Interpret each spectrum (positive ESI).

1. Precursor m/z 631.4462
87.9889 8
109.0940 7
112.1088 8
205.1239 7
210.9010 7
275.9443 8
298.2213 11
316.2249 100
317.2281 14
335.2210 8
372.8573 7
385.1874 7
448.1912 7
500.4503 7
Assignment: Fragments: 335.2210 C20H31O4+, 316.2249 C20H30NO2+. Best ion formula, uncertain: C40H59N2O4+. Observed at 7.1 min.

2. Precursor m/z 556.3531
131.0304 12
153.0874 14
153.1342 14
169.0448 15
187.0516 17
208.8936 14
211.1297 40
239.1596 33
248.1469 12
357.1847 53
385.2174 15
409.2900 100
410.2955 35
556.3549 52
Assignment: Best ion formula, uncertain: C28H52NaO9+. What was isolated is the M+1 isotope of that ion. Observed at 8.1 min.

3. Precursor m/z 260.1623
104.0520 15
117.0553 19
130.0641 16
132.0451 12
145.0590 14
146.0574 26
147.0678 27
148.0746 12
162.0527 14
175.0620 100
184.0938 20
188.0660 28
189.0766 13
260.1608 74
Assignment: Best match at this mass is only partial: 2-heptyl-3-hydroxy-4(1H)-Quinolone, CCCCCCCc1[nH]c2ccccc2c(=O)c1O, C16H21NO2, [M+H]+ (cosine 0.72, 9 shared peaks). Ranked ion formulas (unconfirmed): C16H22NO2+, score 0.21. Observed at 7.3 min.

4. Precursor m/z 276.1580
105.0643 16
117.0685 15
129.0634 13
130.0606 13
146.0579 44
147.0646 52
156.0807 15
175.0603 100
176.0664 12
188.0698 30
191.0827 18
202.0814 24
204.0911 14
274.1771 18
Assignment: Main product ions: 188.0698 C11H10NO2+, 156.0807 C11H10N+, 117.0685 C9H9+. Best ion formula, uncertain: C16H22NO3+. Some main peaks are unassigned, so the spectrum may be mixed. Observed at 12.9 min.

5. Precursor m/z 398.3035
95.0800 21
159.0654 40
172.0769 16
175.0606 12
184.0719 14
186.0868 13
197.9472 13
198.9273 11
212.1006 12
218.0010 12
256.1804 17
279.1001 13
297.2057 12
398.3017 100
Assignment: Not annotated. Observed at 8.7 min.

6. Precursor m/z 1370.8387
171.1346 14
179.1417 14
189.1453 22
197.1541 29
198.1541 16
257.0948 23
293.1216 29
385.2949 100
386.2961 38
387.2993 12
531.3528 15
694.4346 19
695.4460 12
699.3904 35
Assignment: Unassigned. Observed at 7.3 min.

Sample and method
Study organism: Homo sapiens
MS platform: maXis
Preparation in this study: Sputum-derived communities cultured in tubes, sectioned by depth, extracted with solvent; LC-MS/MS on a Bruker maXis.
Material: sputum culture section
Data set: 3D WinCF Tubes
Keywords: cystic fibrosis
